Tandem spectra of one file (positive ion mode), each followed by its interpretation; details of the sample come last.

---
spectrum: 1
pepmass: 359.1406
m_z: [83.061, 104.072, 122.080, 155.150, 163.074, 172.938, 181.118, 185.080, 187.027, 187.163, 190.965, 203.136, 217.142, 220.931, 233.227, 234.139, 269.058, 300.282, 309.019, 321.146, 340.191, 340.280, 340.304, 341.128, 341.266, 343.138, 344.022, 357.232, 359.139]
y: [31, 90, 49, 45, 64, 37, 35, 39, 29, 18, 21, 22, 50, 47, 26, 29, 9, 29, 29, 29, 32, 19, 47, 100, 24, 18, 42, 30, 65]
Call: Losses from the precursor: H2O to 341.128. Small ions: 122.080 C4H12NO3+, 83.061 C4H7N2+. Formula: undetermined. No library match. Elutes at 5.7 min.

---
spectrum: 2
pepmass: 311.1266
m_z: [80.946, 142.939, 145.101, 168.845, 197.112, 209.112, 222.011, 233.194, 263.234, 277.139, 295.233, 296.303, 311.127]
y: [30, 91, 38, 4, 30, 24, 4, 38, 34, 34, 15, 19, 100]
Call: Losses from the precursor: H2S to 277.139. Small ions: 145.101 C11H13+. Formula: undetermined. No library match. Elutes at 5.7 min.

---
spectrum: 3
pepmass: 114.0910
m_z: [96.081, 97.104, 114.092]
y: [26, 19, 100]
label: ["C6H10N+", null, "precursor"]
Call: C6H12NO+; most likely C6H11NO as [M+H]+. No structure assigned. A better scan would help confirm this. Elutes at 5.7 min.
Structure candidates for C6H11NO [M+H]+, most likely first: Caprolactam, OC1=NCCCCC1, p=23%; 1-methyl-3-methylidenepyrrolidin-2-ol, C=C1CCN(C)C1O, p=3%; other, p=74%

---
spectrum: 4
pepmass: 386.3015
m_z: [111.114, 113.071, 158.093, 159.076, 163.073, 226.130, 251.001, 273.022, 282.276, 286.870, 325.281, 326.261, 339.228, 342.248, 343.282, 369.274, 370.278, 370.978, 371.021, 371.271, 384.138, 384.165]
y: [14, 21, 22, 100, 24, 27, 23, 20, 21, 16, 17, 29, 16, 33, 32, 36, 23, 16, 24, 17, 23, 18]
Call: C20H40N3O4+; most likely C20H39N3O4 as [M+H]+. No structure assigned. Elutes at 5.7 min.

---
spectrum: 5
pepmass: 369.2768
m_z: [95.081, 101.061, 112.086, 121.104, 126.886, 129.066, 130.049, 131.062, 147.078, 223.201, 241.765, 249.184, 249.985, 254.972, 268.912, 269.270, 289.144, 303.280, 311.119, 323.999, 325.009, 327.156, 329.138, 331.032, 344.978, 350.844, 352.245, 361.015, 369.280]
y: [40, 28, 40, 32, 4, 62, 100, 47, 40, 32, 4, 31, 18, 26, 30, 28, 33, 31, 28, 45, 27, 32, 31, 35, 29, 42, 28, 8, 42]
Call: Tentative composition C20H37N2O4+. A better scan would help confirm this. Some main peaks are unassigned, so the spectrum may be mixed. Elutes at 5.7 min.

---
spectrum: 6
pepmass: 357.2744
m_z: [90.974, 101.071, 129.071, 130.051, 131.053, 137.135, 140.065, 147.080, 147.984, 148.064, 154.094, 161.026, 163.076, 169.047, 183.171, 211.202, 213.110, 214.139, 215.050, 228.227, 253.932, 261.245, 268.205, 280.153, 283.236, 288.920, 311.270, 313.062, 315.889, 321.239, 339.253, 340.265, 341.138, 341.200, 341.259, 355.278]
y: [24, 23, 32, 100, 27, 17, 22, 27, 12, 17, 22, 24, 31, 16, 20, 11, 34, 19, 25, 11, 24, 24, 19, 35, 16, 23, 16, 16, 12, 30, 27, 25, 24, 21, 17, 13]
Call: Tentatively Gln-C14:0, CCCCCCCCCCCCCC(=O)NC(CCC(N)=O)C(=O)O or a related isomer (C19H36N2O4, [M+H]+). Elutes at 5.8 min.

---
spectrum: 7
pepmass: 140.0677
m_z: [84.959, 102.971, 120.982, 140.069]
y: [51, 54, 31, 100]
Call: Tentative composition C5H11NNaO2+. Another ion of the same compound would help confirm this. Elutes at 5.8 min.

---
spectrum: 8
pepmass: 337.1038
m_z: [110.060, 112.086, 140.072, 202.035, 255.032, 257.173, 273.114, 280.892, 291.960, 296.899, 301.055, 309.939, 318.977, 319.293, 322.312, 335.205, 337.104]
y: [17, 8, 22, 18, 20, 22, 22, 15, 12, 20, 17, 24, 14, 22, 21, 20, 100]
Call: Tentative composition C18H18NaO5+. Another ion of the same compound would help confirm this. Some main peaks are unassigned, so the spectrum may be mixed. Elutes at 5.9 min.

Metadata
Organism or sample type: Homo sapiens
Instrument: maXis
Treatment: personal products resumed
Material: skin swab, Armpit
Clinical group: healthy
Time: week 9
Method: C18 positive ESI, maXis Q-TOF
Study: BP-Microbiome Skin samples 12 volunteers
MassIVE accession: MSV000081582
